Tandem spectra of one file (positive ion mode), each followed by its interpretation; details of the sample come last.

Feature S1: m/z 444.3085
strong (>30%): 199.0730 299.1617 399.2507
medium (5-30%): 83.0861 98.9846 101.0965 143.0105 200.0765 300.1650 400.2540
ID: C20H47NO7P+; most likely C20H43O7P as [M+NH4]+. No structure assigned. Retention time: 320 s.
Candidates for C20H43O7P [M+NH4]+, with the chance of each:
- CCCCCCOCCOP(=O)(OCCOCCCC)OCCOCCCC (in silico): 0.10
- something else: 0.90
Annotated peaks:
- 83.0861 C6H11+
- 98.9846 H4O4P+
- 101.0965 C6H13O+
- 143.0105 C2H8O5P+
- 199.0730 C6H16O5P+
- 299.1617 C12H28O6P+
- 399.2507 C18H40O7P+ (loss of C2H7N)

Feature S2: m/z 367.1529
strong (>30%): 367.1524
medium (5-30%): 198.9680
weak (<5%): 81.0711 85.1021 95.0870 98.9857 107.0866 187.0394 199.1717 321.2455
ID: By mass alone: 107.0866 C8H11+, 85.1021 C6H13+. Retention time: 307 s.

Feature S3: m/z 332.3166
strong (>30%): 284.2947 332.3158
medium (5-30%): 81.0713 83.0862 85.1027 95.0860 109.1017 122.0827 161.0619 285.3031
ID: Tentative composition C19H42NO3+. This scan alone may not settle the call. Retention time: 309 s.

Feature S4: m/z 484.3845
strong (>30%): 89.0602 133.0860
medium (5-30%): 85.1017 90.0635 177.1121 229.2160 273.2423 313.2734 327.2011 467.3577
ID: [M+NH4]+ of C24H50O8; a weak lead is CCCCCCCCCCOCCOCCOCCOCCOCCOCCOCCO or something close to it. Retention time: 315 s.
Candidates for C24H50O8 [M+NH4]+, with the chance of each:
- CCCCCCCCCCOCCOCCOCCOCCOCCOCCOCCO: 0.65
- something else: 0.35
Annotated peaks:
- 85.1017 C6H13+
- 89.0602 C4H9O2+
- 133.0860 C6H13O3+
- 177.1121 C8H17O4+
- 229.2160 C14H29O2+
- 327.2011 C14H31O8+
- 467.3577 C24H51O8+ (loss of NH3)

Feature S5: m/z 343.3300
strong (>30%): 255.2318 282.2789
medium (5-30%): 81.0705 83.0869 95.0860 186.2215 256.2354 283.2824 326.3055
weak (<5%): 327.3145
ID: C20H43N2O2+; most likely C20H42N2O2 as [M+H]+. No structure assigned. Retention time: 309 s.
Candidates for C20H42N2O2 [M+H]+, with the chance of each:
- N-[2-(2-hydroxyethylamino)ethyl]hexadecanamide, CCCCCCCCCCCCCCCC(=O)NCCNCCO: 0.30
- CCCCCCCCCCCCCCCC(=O)N(CCN)CCO (in silico): 0.09
- something else: 0.61
Annotated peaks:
- 81.0705 C6H9+
- 95.0860 C7H11+
- 186.2215 C12H28N+
- 255.2318 C16H31O2+ (loss of C4H12N2)
- 282.2789 C18H36NO+ (loss of C2H7NO)
- 326.3055 C20H40NO2+ (loss of NH3)

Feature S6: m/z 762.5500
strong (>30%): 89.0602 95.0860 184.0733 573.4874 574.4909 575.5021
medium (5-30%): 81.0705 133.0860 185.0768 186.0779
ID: By mass alone: 95.0860 C7H11+, 89.0602 C4H9O2+, 81.0705 C6H9+. Retention time: 322 s.

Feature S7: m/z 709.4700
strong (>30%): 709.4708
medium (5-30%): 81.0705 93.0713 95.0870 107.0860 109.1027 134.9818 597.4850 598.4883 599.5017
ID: The ion is C34H70NaO13+. This ion alone may not settle the call. Retention time: 313 s.

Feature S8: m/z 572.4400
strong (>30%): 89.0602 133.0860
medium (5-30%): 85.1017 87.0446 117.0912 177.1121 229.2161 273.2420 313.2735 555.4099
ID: [M+NH4]+ of C28H58O10; a weak lead is CCCCCCCCCCOCCOCCOCCOCCOCCOCCOCCOCCOCCO or something close to it. Class: Organooxygen compounds. Retention time: 314 s.
Candidates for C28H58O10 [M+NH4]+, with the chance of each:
- CCCCCCCCCCOCCOCCOCCOCCOCCOCCOCCOCCOCCO: 0.55
- CC(C)CCCCCCCOCCOCCOCCOCCOCCOCCOCCOCCOCCO: 0.03
- something else: 0.42
Annotated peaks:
- 85.1017 C6H13+
- 87.0446 C4H7O2+
- 89.0602 C4H9O2+
- 117.0912 C6H13O2+
- 133.0860 C6H13O3+
- 177.1121 C8H17O4+
- 229.2161 C14H29O2+
- 273.2420 C16H33O3+
- 313.2735 C19H37O3+
- 555.4099 C28H59O10+ (loss of NH3)

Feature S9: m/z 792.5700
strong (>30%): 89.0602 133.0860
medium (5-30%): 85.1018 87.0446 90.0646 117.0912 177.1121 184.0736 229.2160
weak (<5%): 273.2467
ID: [M+NH4]+ of C38H78O15; a weak lead is CCCCCCCCCCOCCOCCOCCOCCOCCOCCOCCOCCOCCOCCOCCOCCOCCOCCO or something close to it. Retention time: 312 s.
Candidates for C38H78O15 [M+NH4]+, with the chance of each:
- CCCCCCCCCCOCCOCCOCCOCCOCCOCCOCCOCCOCCOCCOCCOCCOCCOCCO: 0.69
- something else: 0.31
Annotated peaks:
- 85.1018 C6H13+
- 87.0446 C4H7O2+
- 89.0602 C4H9O2+
- 117.0912 C6H13O2+
- 133.0860 C6H13O3+
- 177.1121 C8H17O4+
- 229.2160 C14H29O2+

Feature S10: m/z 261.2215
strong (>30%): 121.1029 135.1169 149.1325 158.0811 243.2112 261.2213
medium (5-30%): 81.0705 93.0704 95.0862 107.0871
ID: The ion is C18H29O+. Retention time: 306 s.

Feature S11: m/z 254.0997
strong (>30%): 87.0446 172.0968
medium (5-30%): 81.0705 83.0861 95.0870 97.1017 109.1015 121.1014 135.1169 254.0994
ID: C10H17NNaO5+; most likely C10H17NO5 as [M+Na]+. No structure assigned. This scan alone may not settle the call. Retention time: 308 s.
Candidates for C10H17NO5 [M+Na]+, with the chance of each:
- 2-[acetyl(2-acetyloxyethyl)amino]ethyl acetate, CC(=O)OCCN(CCOC(C)=O)C(C)=O: 0.27
- something else: 0.73
Annotated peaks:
- 81.0705 C6H9+
- 83.0861 C6H11+
- 87.0446 C4H7O2+
- 97.1017 C7H13+
- 109.1015 C8H13+
- 121.1014 C9H13+
- 172.0968 C8H14NO3+ (loss of C2H3NaO2)
- 254.0994 precursor

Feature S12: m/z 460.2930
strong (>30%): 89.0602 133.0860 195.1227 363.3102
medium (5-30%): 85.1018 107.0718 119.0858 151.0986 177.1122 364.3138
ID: Likely CCCCCCCCCCCCOCCOCCOCCOCCOS(=O)(=O)O or a close isomer (C20H42O8S, [M+NH4]+). Class: Organic sulfuric acids and derivatives. Retention time: 322 s.
Candidates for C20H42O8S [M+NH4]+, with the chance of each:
- CCCCCCCCCCCCOCCOCCOCCOCCOS(=O)(=O)O: 0.74
- something else: 0.26
Annotated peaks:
- 85.1018 C6H13+
- 89.0602 C4H9O2+
- 119.0858 C9H11+
- 133.0860 C6H13O3+
- 177.1122 C8H17O4+
- 195.1227 C8H19O5+
- 363.3102 C20H43O5+ (loss of H3NO3S)

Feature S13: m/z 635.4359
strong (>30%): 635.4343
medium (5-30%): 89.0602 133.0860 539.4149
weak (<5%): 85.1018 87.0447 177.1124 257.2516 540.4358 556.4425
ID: [M+Na]+ of C31H64O11; a weak lead is CCCCCCCCCCCOCCOCCOCCOCCOCCOCCOCCOCCOCCOCCO or something close to it. Class: Organooxygen compounds. This ion alone may not settle the call. Retention time: 322 s.
Annotated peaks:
- 85.1018 C6H13+
- 87.0447 C4H7O2+
- 89.0602 C4H9O2+
- 133.0860 C6H13O3+
- 177.1124 C8H17O4+
- 539.4149 C28H59O9+ (loss of C3H5NaO2)
- 635.4343 precursor

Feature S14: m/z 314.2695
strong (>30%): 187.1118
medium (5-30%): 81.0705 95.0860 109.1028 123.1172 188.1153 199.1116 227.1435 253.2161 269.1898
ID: Tentative composition C18H36NO3+. This spectrum alone may not be enough to confirm it. Much of the strong signal is not assigned to this ion. Retention time: 310 s.

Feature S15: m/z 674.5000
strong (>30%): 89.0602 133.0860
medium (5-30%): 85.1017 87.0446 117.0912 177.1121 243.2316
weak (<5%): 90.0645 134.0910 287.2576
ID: By mass alone: 89.0602 C4H9O2+, 87.0446 C4H7O2+, 85.1017 C6H13+. Retention time: 321 s.

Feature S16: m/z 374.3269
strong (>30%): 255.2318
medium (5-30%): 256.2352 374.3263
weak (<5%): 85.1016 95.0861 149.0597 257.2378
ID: Likely bis(2-hydroxyethyl)-methyl-(2-tetradecanoyloxyethyl)azanium, CCCCCCCCCCCCCC(=O)OCC[N+](C)(CCO)CCO or a close isomer (C21H44NO4, [M]+). Retention time: 305 s.
Candidates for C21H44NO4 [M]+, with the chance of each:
- bis(2-hydroxyethyl)-methyl-(2-tetradecanoyloxyethyl)azanium, CCCCCCCCCCCCCC(=O)OCC[N+](C)(CCO)CCO: 0.73
- something else: 0.27
Annotated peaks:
- 255.2318 C16H31O2+
- 374.3263 precursor

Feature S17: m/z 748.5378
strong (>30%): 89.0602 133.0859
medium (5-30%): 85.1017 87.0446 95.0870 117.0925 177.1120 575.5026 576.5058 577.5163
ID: Tentative composition C36H78NO14+. Retention time: 311 s.
Candidates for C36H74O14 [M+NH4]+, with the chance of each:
- CCCCCCCCCCOCCOCCOCCOCCOCCOCCOCCOCCOCCOCCOCCOCCOCCO: 0.34
- something else: 0.66
Annotated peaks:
- 85.1017 C6H13+
- 87.0446 C4H7O2+
- 89.0602 C4H9O2+
- 133.0859 C6H13O3+
- 177.1120 C8H17O4+

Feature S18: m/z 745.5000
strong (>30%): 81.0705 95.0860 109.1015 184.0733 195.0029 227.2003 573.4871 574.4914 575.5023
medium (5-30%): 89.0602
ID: Tentative formulas, best first: C42H69N2O9+, score 0.15. By mass alone: 109.1015 C8H13+, 95.0860 C7H11+, 89.0602 C4H9O2+, 81.0705 C6H9+. Retention time: 320 s.

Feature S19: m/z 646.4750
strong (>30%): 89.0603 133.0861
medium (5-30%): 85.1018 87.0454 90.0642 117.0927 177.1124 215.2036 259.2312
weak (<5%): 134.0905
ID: [M+NH4]+ of C31H64O12; best candidate, uncertain: CCCCCCCCCOCCOCCOCCOCCOCCOCCOCCOCCOCCOCCOCCO. Class: Organooxygen compounds. Retention time: 304 s.
Candidates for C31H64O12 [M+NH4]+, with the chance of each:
- CCCCCCCCCOCCOCCOCCOCCOCCOCCOCCOCCOCCOCCOCCO: 0.66
- something else: 0.34
Annotated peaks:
- 85.1018 C6H13+
- 89.0603 C4H9O2+
- 133.0861 C6H13O3+
- 177.1124 C8H17O4+

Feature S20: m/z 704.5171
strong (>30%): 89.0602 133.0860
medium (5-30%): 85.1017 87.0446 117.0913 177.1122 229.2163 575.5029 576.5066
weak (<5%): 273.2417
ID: [M+NH4]+ of C34H70O13; a weak lead is CCCCCCCCCCOCCOCCOCCOCCOCCOCCOCCOCCOCCOCCOCCOCCO or something close to it. Class: Organooxygen compounds. Retention time: 311 s.
Candidates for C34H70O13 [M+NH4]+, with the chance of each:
- CCCCCCCCCCOCCOCCOCCOCCOCCOCCOCCOCCOCCOCCOCCOCCO: 0.53
- something else: 0.47
Annotated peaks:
- 85.1017 C6H13+
- 87.0446 C4H7O2+
- 89.0602 C4H9O2+
- 117.0913 C6H13O2+
- 133.0860 C6H13O3+
- 177.1122 C8H17O4+
- 229.2163 C14H29O2+

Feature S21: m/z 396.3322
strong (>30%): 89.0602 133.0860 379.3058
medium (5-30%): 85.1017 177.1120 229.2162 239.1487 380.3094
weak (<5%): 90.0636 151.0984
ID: [M+NH4]+ of C20H42O6; a weak lead is 2-[2-[2-[2-(2-decoxyethoxy)ethoxy]ethoxy]ethoxy]ethanol, CCCCCCCCCCOCCOCCOCCOCCOCCO or something close to it. Class: Organooxygen compounds. Retention time: 316 s.
Candidates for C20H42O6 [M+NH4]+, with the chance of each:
- 2-[2-[2-[2-(2-decoxyethoxy)ethoxy]ethoxy]ethoxy]ethanol, CCCCCCCCCCOCCOCCOCCOCCOCCO: 0.51
- CCCCC(C)CCCCOCCOCCOCCOCCOCCO: 0.06
- CCCCCCC(C)CCOCCOCCOCCOCCOCCO: 0.05
- CC(C)CCCCCCCOCCOCCOCCOCCOCCO: 0.04
- CCCCCC(C)CCCOCCOCCOCCOCCOCCO: 0.04
- something else: 0.30
Annotated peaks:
- 85.1017 C6H13+
- 89.0602 C4H9O2+
- 133.0860 C6H13O3+
- 177.1120 C8H17O4+
- 239.1487 C10H23O6+
- 379.3058 C20H43O6+ (loss of NH3)

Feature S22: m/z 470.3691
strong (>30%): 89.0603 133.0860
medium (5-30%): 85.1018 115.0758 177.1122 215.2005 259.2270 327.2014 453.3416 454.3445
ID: [M+NH4]+ of C23H48O8; best candidate, uncertain: CCCCCCCCCOCCOCCOCCOCCOCCOCCOCCO. Class: Organooxygen compounds. Retention time: 304 s.
Candidates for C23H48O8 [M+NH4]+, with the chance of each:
- CCCCCCCCCOCCOCCOCCOCCOCCOCCOCCO: 0.62
- something else: 0.38
Annotated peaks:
- 85.1018 C6H13+
- 89.0603 C4H9O2+
- 115.0758 C6H11O2+
- 133.0860 C6H13O3+
- 177.1122 C8H17O4+
- 215.2005 C13H27O2+
- 327.2014 C14H31O8+
- 453.3416 C23H49O8+ (loss of NH3)

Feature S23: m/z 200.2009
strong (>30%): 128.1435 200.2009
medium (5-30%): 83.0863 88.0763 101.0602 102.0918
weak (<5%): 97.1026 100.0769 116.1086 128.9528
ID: C12H26NO+; most likely C12H25NO as [M+H]+. No structure assigned. Retention time: 308 s.
Candidates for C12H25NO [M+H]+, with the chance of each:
- Dodecanamide, CCCCCCCCCCCC(N)=O: 0.15
- something else: 0.85
Annotated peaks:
- 83.0863 C6H11+
- 88.0763 C4H10NO+
- 100.0769 C5H10NO+
- 102.0918 C5H12NO+ (loss of C7H14)
- 128.1435 C8H18N+ (loss of C4H8O)
- 200.2009 precursor

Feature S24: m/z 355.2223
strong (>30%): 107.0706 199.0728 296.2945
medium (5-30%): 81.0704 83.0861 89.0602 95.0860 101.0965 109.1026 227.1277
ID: By mass alone: 107.0706 C4H11O3+, 101.0965 C6H13O+, 95.0860 C7H11+, 89.0602 C4H9O2+, 83.0861 C6H11+, 81.0704 C6H9+. Retention time: 318 s.

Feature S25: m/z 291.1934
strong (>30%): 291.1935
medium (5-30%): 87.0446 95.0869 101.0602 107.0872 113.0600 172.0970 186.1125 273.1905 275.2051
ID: By mass alone: 113.0600 C6H9O2+, 101.0602 C5H9O2+, 87.0446 C4H7O2+. Retention time: 309 s.

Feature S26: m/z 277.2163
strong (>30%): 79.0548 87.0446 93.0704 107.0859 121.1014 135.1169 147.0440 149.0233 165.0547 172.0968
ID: The ion is C18H29O2+. Retention time: 308 s.
Annotated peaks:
- 79.0548 C6H7+
- 87.0446 C4H7O2+
- 93.0704 C7H9+
- 107.0859 C8H11+
- 121.1014 C9H13+
- 135.1169 C10H15+

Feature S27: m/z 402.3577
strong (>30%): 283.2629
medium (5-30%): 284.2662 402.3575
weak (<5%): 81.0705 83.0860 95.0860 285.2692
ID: Likely 2-hexadecanoyloxyethyl-bis(2-hydroxyethyl)-methylazanium, CCCCCCCCCCCCCCCC(=O)OCC[N+](C)(CCO)CCO or a close isomer (C23H48NO4, [M]+). Retention time: 322 s.
Candidates, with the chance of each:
- 2-hexadecanoyloxyethyl-bis(2-hydroxyethyl)-methylazanium, CCCCCCCCCCCCCCCC(=O)OCC[N+](C)(CCO)CCO as [M]+: 0.70
- 2-[2-[2-(methylamino)ethoxy]ethoxy]ethyl hexadecanoate, CCCCCCCCCCCCCCCC(=O)OCCOCCOCCNC as [M+H]+: 0.05
- something else: 0.25
Annotated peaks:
- 283.2629 C18H35O2+
- 402.3575 precursor

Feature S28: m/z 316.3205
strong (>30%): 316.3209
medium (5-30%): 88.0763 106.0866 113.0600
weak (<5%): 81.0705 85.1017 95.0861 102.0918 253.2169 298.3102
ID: The ion is C19H42NO2+. Class: Fatty Acyls. Retention time: 306 s.
Annotated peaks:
- 81.0705 C6H9+
- 85.1017 C6H13+
- 95.0861 C7H11+
- 298.3102 C19H40NO+ (loss of H2O)
- 316.3209 precursor

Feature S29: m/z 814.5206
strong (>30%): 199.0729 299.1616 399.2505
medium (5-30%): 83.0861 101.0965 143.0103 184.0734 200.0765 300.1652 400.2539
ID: [2M+NH4]+ of C18H39O7P, probably Tri(butoxyethyl)phosphate, CCCCOCCOP(=O)(OCCOCCCC)OCCOCCCC. Class: Organic phosphoric acids and derivatives. This ion alone may not settle the call. Retention time: 321 s.
Annotated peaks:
- 83.0861 C6H11+
- 101.0965 C6H13O+ (piece *CCOCCCC)
- 143.0103 C2H8O5P+
- 184.0734 C5H15NO4P+
- 199.0729 C6H16O5P+
- 299.1616 C12H28O6P+ (piece *OP(=O)(OCCOCCCC)OCCOCCCC)
- 399.2505 C18H40O7P+

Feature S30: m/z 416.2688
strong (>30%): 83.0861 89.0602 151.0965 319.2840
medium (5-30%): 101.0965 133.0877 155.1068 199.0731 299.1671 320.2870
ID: [M+NH4]+ of C18H38O7S; a weak lead is 2-[2-(2-dodecoxyethoxy)ethoxy]ethyl hydrogen sulfate, CCCCCCCCCCCCOCCOCCOCCOS(=O)(=O)O or something close to it. Class: Organic sulfuric acids and derivatives. This scan alone may not settle the call. Retention time: 321 s.
Candidates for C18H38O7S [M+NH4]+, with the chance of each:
- 2-[2-(2-dodecoxyethoxy)ethoxy]ethyl hydrogen sulfate, CCCCCCCCCCCCOCCOCCOCCOS(=O)(=O)O: 0.58
- something else: 0.42
Annotated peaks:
- 83.0861 C6H11+
- 89.0602 C4H9O2+
- 101.0965 C6H13O+
- 151.0965 C6H15O4+
- 155.1068 C9H15O2+
- 299.1671 C16H27O3S+
- 319.2840 C18H39O4+ (loss of H3NO3S)

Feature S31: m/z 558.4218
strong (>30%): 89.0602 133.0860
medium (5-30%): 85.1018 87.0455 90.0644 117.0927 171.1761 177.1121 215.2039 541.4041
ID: [M+NH4]+ of C27H56O10; best candidate, uncertain: CCCCCCCCCOCCOCCOCCOCCOCCOCCOCCOCCOCCO. Class: Organooxygen compounds. Retention time: 305 s.
Candidates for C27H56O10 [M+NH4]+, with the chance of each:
- CCCCCCCCCOCCOCCOCCOCCOCCOCCOCCOCCOCCO: 0.69
- something else: 0.31
Annotated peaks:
- 85.1018 C6H13+
- 89.0602 C4H9O2+
- 133.0860 C6H13O3+
- 177.1121 C8H17O4+

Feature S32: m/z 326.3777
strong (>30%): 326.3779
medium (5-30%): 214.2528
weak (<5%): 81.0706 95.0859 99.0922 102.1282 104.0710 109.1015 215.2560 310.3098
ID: Tentative composition C22H48N+. This scan alone may not settle the call. Retention time: 320 s.
Annotated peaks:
- 102.1282 C6H16N+
- 214.2528 C14H32N+
- 326.3779 precursor

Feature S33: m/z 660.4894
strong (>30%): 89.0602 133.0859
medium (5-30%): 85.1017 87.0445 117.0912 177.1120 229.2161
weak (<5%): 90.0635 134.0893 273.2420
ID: [M+NH4]+ of C32H66O12; a weak lead is CCCCCCCCCCOCCOCCOCCOCCOCCOCCOCCOCCOCCOCCOCCO or something close to it. Class: Organooxygen compounds. Retention time: 313 s.
Candidates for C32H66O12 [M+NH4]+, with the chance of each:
- CCCCCCCCCCOCCOCCOCCOCCOCCOCCOCCOCCOCCOCCOCCO: 0.59
- something else: 0.41
Annotated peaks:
- 85.1017 C6H13+
- 87.0445 C4H7O2+
- 89.0602 C4H9O2+
- 117.0912 C6H13O2+
- 133.0859 C6H13O3+
- 177.1120 C8H17O4+
- 229.2161 C14H29O2+
- 273.2420 C16H33O3+

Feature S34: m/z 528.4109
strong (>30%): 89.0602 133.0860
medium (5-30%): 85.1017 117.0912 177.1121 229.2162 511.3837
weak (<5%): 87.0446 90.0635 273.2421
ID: [M+NH4]+ of C26H54O9; a weak lead is CCCCCCCCCCOCCOCCOCCOCCOCCOCCOCCOCCO or something close to it. Class: Organooxygen compounds. Retention time: 315 s.
Candidates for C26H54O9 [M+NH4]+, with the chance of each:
- CCCCCCCCCCOCCOCCOCCOCCOCCOCCOCCOCCO: 0.69
- something else: 0.31
Annotated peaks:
- 85.1017 C6H13+
- 87.0446 C4H7O2+
- 89.0602 C4H9O2+
- 117.0912 C6H13O2+
- 133.0860 C6H13O3+
- 177.1121 C8H17O4+
- 229.2162 C14H29O2+
- 273.2421 C16H33O3+
- 511.3837 C26H55O9+ (loss of NH3)

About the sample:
Organism: Zea mays
Acquired on: Q-Exactive
Study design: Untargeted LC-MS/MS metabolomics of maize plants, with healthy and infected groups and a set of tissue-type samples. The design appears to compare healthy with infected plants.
Sample: method: Q-Exactive LC-MS/MS; health: infected
Data set: 3D-Maize I
Tags: Maize, Metabolomics, LC-MS/MS
Accession: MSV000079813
